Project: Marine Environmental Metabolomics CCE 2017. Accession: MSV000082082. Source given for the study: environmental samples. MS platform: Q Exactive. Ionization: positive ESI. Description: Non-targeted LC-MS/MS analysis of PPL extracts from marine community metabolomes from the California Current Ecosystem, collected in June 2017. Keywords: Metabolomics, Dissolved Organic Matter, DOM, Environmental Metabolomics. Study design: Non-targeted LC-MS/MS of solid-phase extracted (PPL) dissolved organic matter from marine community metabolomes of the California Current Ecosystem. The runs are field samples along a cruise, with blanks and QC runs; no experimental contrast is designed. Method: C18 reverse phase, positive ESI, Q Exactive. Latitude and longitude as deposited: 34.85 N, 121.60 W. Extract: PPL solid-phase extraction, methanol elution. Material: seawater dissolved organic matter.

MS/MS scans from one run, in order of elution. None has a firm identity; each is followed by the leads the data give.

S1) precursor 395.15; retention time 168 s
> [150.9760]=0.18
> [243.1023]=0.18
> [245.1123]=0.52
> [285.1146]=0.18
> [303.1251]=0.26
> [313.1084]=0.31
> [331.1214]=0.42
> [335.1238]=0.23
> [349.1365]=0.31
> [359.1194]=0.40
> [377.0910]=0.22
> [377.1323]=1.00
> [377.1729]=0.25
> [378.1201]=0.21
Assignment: Reads as calcium adduct ion (CaC16H32O6Cl+). Estimated probability 0.72.

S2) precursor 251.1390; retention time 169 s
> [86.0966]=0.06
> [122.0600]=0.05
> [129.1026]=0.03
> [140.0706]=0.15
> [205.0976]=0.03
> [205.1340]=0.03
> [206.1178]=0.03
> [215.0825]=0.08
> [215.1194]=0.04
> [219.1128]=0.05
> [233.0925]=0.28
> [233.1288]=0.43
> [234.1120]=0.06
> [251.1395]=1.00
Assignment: Small ions: 140.0706 C7H10NO2+, 129.1026 C6H13N2O+, 122.0600 C7H8NO+, 86.0966 C5H12N+.

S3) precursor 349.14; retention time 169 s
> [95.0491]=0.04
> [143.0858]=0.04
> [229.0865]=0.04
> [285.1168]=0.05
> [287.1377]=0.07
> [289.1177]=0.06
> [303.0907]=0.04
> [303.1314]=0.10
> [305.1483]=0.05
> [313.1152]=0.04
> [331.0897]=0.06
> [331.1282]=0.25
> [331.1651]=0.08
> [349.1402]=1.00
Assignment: Small ions: 143.0858 C11H11+, 95.0491 C6H7O+.

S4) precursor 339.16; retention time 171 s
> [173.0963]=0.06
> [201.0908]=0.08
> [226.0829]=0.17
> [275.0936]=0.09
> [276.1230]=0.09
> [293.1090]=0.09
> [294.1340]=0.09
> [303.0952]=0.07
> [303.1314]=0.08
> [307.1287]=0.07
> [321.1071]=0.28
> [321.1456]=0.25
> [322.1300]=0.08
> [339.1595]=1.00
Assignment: Reads as metal adduct ion. Estimated probability 0.58.

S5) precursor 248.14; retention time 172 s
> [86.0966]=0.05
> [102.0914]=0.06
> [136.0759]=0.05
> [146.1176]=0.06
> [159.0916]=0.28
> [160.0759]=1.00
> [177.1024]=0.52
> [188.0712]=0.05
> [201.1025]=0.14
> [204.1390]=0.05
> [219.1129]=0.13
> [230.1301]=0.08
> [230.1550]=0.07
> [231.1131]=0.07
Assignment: Small ions: 159.0916 C10H11N2+, 146.1176 C7H16NO2+, 102.0914 C5H12NO+, 86.0966 C5H12N+. Commonly read as 159.0916 (tryptophan immonium), though other structures fit.

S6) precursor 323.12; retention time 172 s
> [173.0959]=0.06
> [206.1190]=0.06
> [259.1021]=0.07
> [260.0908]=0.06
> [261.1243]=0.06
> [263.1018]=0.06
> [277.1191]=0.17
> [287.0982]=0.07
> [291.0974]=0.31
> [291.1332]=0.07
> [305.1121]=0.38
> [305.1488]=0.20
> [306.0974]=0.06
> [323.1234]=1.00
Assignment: No annotation.

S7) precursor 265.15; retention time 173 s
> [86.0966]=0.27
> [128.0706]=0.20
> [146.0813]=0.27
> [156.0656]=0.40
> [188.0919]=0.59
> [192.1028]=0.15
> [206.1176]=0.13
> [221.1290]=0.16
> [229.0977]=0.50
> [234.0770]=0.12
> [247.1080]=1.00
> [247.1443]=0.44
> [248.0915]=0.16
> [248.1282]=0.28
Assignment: Small ions: 146.0813 C6H12NO3+, 128.0706 C6H10NO2+, 86.0966 C5H12N+. Commonly read as 86.0966 (leucine or isoleucine immonium), though other structures fit.

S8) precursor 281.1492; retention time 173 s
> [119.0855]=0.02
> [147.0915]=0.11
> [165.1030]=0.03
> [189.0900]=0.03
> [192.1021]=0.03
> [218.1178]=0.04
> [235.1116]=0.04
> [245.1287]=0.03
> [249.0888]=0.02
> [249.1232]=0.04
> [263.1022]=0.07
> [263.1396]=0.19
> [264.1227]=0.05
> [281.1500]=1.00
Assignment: Small ions: 147.0915 C9H11N2+, 119.0855 C9H11+.

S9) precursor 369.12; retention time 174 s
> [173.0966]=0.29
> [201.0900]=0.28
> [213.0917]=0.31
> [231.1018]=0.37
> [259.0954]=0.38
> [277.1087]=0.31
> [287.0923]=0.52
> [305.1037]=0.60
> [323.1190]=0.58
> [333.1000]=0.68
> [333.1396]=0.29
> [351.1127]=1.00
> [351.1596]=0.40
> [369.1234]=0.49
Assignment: Not annotated.

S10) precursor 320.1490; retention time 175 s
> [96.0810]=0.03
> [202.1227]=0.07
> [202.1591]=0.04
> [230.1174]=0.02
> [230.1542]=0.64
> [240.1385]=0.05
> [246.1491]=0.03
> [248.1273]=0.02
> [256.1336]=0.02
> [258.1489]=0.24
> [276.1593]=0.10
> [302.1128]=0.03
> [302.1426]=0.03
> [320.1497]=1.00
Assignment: Unknown.

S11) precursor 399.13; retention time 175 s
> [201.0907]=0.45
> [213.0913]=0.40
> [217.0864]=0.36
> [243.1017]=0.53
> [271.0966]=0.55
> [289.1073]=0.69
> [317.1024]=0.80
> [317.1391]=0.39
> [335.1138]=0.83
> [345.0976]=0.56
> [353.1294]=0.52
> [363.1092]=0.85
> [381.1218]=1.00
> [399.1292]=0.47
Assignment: Reads as calcium adduct ion (CaC15H28O8Na+). Estimated probability 0.84.

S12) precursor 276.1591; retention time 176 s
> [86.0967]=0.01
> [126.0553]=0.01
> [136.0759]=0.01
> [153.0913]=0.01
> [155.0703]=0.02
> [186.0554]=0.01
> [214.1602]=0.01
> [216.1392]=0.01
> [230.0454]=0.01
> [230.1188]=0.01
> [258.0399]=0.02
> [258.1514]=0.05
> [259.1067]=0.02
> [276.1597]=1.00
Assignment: Small ions: 155.0703 C8H11O3+, 136.0759 C8H10NO+, 126.0553 C6H8NO2+, 86.0967 C5H12N+. Commonly read as 136.0759 (tyrosine immonium), 86.0967 (leucine or isoleucine immonium), though other structures fit.

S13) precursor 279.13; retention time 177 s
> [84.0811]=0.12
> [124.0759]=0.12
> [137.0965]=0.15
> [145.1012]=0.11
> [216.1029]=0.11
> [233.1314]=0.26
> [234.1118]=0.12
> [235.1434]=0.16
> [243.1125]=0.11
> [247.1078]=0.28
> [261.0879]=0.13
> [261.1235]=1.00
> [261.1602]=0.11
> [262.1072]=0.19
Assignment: Small ions: 137.0965 C9H13O+, 124.0759 C7H10NO+, 84.0811 C5H10N+.

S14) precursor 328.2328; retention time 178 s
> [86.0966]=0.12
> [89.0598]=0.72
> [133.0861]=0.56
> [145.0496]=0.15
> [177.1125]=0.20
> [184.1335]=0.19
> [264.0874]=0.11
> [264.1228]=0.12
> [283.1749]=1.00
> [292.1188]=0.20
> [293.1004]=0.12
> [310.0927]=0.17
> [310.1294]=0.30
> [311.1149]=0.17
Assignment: Small ions: 89.0598 C4H9O2+, 86.0966 C5H12N+. Commonly read as 89.0598 (polyethylene glycol unit), though other structures fit.

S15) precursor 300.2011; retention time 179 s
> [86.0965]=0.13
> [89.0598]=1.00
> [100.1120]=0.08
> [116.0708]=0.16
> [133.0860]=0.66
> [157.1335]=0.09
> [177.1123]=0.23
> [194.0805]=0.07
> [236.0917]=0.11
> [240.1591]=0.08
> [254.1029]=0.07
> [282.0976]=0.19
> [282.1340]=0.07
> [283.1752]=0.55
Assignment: Small ions: 157.1335 C8H17N2O+, 116.0708 C5H10NO2+, 100.1120 C6H14N+, 89.0598 C4H9O2+, 86.0965 C5H12N+. Commonly read as 89.0598 (polyethylene glycol unit), though other structures fit.
